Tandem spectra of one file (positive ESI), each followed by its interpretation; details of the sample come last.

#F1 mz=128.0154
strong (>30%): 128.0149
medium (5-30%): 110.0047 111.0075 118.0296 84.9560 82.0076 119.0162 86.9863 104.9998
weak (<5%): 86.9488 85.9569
Tentatively Pyrithione, On1ccccc1=S (C5H5NOS, [M+H]+). Elutes at 0.2 min.

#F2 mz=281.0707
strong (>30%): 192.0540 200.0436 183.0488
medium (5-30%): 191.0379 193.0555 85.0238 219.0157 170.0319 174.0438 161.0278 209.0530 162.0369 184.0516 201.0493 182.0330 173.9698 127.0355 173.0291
Likely calcium adduct ion: CaC12H17O5+. Estimated probability 0.55. Elutes at 0.2 min.

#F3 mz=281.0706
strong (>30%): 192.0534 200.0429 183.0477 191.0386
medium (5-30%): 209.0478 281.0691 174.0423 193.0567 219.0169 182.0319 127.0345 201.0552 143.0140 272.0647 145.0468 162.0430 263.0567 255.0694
Likely calcium adduct ion: CaC12H17O5+. Estimated probability 0.55. Elutes at 0.2 min.

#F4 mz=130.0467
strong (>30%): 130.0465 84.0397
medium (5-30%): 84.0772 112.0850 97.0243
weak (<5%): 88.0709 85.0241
The ion is C3H9NNaO3+. This scan alone may not settle the call. Elutes at 0.3 min.

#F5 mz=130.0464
strong (>30%): 130.0459 [C3H9NNaO3+ (precursor)] 84.0400 [C2H7NNaO+]
medium (5-30%): 84.0759 112.0824
weak (<5%): 101.0131 128.0212 111.0165 106.0242
The ion is C3H9NNaO3+. This scan alone may not settle the call. Estimated probability 0.94. Elutes at 0.3 min.

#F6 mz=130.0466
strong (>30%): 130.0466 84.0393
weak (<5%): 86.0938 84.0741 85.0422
The ion is C3H9NNaO3+. This scan alone may not settle the call. Elutes at 0.3 min.

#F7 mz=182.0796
strong (>30%): 165.0523 [C9H9O3+] 182.0805 [C9H12NO3+ (precursor)] 136.0726
medium (5-30%): 123.0426 [C7H7O2+] 170.0412 175.9839 96.0401 91.0494 124.0382 [C6H6NO2+] 147.0360 141.9543 119.0423 87.0379 113.0120 159.9481 121.0361 158.9549
weak (<5%): 113.9589
The ion is C9H12NO3+. This scan alone may not settle the call. Estimated probability 0.97. Elutes at 0.3 min.

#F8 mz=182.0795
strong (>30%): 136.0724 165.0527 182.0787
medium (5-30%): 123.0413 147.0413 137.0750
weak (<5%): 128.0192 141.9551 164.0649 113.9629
The ion is C9H12NO3+. This scan alone may not settle the call. Elutes at 0.4 min.

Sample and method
Species: Homo sapiens
Mass spectrometer: maXis
Sample metadata: clinical group: healthy; material: skin
Project: DrugMetabolism
Keywords: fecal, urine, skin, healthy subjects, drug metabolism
